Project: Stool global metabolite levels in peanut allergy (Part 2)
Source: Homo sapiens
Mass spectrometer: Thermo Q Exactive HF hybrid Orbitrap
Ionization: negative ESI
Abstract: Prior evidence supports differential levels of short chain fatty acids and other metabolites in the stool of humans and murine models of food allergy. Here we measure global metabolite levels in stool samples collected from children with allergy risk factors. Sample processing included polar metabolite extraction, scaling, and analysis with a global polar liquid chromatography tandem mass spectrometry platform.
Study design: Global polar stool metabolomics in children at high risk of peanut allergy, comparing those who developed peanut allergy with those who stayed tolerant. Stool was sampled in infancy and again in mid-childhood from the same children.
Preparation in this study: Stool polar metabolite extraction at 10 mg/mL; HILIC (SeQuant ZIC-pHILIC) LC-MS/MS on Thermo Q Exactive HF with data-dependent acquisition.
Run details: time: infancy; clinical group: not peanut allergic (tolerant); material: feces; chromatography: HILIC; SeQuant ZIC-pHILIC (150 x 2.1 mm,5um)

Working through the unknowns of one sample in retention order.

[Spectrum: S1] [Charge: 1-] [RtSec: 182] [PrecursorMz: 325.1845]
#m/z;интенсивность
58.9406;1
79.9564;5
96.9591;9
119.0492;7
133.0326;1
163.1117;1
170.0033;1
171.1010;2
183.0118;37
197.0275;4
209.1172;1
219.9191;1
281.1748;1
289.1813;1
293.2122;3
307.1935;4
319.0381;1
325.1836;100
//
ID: Ion C18H29O3S-, likely [M-H]- of C18H30O3S; structure open. Likely class: Benzene and substituted derivatives. A better scan would help confirm this.
Candidates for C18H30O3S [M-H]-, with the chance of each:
  4-dodecan-3-ylbenzenesulfonic acid, CCCCCCCCCC(CC)c1ccc(S(=O)(=O)O)cc1, p=12%
  2-dodecan-3-ylbenzenesulfonic acid, CCCCCCCCCC(CC)c1ccccc1S(=O)(=O)O, p=5%
  4-dodecan-2-ylbenzenesulfonic acid, CCCCCCCCCCC(C)c1ccc(S(=O)(=O)O)cc1, p=4%
  other, p=79%
Fragment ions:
  325.1836 C18H29O3S- precursor
  293.2122 C18H29O3- (S lost)
  197.0275 C9H9O3S-
  183.0118 C8H7O3S-

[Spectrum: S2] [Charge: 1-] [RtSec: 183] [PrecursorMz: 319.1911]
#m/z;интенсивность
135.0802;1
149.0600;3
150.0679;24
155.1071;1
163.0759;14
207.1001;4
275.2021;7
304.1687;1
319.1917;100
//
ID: The ion is C19H27O4-. A better scan would help confirm this.

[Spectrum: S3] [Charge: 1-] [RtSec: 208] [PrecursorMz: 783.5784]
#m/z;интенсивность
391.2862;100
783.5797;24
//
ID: The ion is C48H79O8-. Likely class: Steroids and steroid derivatives. This ion alone may not settle the call.
Fragment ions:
  783.5797 C48H79O8- precursor
  391.2862 C24H39O4-

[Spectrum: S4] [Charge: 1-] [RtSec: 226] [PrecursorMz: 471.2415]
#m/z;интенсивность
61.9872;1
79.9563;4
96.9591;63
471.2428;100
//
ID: The ion is C24H39O7S-. A better scan would help confirm this.

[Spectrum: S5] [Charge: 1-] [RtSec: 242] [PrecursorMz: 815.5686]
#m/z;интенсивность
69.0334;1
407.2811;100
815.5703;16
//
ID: Tentative composition C48H79O10-. This ion alone may not settle the call.
Fragment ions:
  815.5703 C48H79O10- precursor
  407.2811 C24H39O5-

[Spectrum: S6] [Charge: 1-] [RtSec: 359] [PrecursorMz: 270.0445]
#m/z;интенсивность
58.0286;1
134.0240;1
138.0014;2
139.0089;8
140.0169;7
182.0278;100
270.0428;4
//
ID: Reads as iron adduct ion (FeC10H16NO4-).

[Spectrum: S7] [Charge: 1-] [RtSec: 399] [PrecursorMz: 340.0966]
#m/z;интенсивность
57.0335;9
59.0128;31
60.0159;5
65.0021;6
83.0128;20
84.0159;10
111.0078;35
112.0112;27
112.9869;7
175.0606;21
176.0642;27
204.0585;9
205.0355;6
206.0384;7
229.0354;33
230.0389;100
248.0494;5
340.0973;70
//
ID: The ion is C12H19O11-. The selected precursor is its M+1 isotope peak.

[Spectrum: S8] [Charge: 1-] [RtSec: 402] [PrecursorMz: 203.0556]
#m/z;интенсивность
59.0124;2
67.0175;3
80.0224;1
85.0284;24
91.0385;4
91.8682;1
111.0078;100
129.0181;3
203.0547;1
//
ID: Tentative composition C8H11O6-.
